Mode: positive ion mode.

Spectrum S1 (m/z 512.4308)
55.0547|12 [C4H7+]
81.0700|7 [C6H9+]
83.0493|7 [C5H7O+]
83.0856|9 [C6H11+]
85.0649|31 [C5H9O+]
93.0699|5 [C7H9+]
95.0855|7 [C7H11+]
99.0440|100 [C5H7O2+]
101.0597|41 [C5H9O2+]
105.0698|11 [C8H9+]
113.0596|35 [C6H9O2+]
119.0855|7 [C9H11+]
129.0546|16 [C6H9O3+]
133.1011|46
147.1168|18
151.1118|14 [C10H15O+]
157.1012|13 [C12H13+]
165.1274|11 [C11H17O+]
175.1118|56 [C12H15O+]
193.1223|76 [C12H17O2+]
211.1329|85 [C12H19O3+]
447.3473|5
Result: C30H58NO5+; most likely C30H54O5 as [M+NH4]+. No structure assigned. (p = 0.78). Retention 6.2 min.

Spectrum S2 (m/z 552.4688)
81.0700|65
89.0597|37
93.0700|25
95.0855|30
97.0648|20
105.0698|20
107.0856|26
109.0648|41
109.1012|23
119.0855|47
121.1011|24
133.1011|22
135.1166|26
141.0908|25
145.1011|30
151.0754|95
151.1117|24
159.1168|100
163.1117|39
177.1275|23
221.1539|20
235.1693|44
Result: By mass alone: 159.1168 C12H15+, 119.0855 C9H11+, 109.1012 C8H13+, 107.0856 C8H11+, 105.0698 C8H9+, 95.0855 C7H11+, 93.0700 C7H9+, 89.0597 C4H9O2+, 81.0700 C6H9+. Commonly read as 89.0597 (polyethylene glycol unit), though other structures fit. Formula: undetermined. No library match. Retention 6.3 min.

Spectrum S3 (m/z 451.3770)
57.0340|7 [C3H5O+]
57.0704|4
79.0543|4
81.0700|100 [C6H9+]
85.0649|7 [C5H9O+]
93.0698|16 [C7H9+]
95.0855|19 [C7H11+]
97.0646|7 [C6H9O+]
99.0440|7 [C5H7O2+]
107.0855|18 [C8H11+]
109.0647|9 [C7H9O+]
109.1009|6 [C8H13+]
119.0855|4
121.0647|11 [C8H9O+]
121.1012|12
133.1014|13
135.1167|36
149.1324|21 [C11H17+]
153.0912|7 [C9H13O2+]
159.1168|17 [C12H15+]
177.1273|57 [C12H17O+]
195.1383|27 [C12H19O2+]
Result: C28H51O4+; most likely C28H50O4 as [M+H]+. No structure assigned. (p = 0.80). Retention 6.3 min.

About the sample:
Organism or sample type: Homo sapiens
Acquired on: Q Exactive
Study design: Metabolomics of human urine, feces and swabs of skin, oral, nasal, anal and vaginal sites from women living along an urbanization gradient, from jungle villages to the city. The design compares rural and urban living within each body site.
Extract: ethanol-water (9:1)
Method: C18 positive ESI, Q Exactive
Clinical group: healthy
Material: feces
Data set: Amerindians UrbanizationGradient
Tags: feces, urine, skin, urban
